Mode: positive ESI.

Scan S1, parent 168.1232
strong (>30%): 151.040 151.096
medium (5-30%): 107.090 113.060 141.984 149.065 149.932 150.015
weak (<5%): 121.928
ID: Tentative composition C6H18NO4+. Some main peaks are unassigned, so the spectrum may be mixed. Eluted at 2.2 min.

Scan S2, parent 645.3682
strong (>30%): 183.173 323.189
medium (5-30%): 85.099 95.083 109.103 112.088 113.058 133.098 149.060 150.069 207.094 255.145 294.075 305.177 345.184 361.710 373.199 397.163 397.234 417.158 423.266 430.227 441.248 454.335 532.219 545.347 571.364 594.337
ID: Mass differences fit C2H2O3 to 571.364. Eluted at 5.7 min.

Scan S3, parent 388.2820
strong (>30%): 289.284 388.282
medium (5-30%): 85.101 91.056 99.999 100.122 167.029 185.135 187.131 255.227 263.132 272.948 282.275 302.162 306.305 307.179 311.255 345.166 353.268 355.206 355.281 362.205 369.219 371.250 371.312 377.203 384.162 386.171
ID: Tentative composition C22H39NNaO3+. Another ion of the same compound would help confirm this. Eluted at 6.2 min.

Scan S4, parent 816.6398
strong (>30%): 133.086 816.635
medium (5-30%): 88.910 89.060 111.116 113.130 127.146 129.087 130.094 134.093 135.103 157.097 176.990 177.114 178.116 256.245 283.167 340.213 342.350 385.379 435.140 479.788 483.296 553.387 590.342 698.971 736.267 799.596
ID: Small ions: 111.116 C8H15+, 89.060 C4H9O2+. Possible markers: 89.060 (polyethylene glycol unit). Eluted at 8.7 min.

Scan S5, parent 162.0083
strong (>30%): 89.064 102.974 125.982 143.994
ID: Probably not a sample metabolite as such: calcium adduct ion, CaC4H7N2ONa+. Confidence 0.56. Eluted at 4.9 min.

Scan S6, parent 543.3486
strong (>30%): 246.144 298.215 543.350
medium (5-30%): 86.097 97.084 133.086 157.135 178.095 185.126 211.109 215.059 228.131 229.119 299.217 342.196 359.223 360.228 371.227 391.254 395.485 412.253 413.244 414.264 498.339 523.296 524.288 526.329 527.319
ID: Small ions: 157.135 C8H17N2O+, 86.097 C5H12N+. Possible markers: 86.097 (leucine or isoleucine immonium). Eluted at 3.3 min.

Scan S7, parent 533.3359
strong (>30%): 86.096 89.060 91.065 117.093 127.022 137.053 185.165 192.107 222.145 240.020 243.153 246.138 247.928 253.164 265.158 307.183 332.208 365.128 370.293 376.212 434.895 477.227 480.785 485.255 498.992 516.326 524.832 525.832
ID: Small ions: 89.060 C4H9O2+, 86.096 C5H12N+. Possible markers: 89.060 (polyethylene glycol unit), 86.096 (leucine or isoleucine immonium). Eluted at 3.5 min.

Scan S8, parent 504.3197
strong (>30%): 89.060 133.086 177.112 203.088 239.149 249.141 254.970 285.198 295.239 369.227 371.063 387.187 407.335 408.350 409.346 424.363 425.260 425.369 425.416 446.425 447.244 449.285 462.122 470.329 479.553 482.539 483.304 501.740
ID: Tentative composition C22H50NO9S+. A better scan would help confirm this. Eluted at 6.0 min.

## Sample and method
Sample origin: Homo sapiens
Mass spectrometer: maXis
Time: week 5.5
Treatment: common beauty products applied
Method: C18 positive ESI, maXis Q-TOF
Clinical group: healthy
Material: skin swab, Face
Study: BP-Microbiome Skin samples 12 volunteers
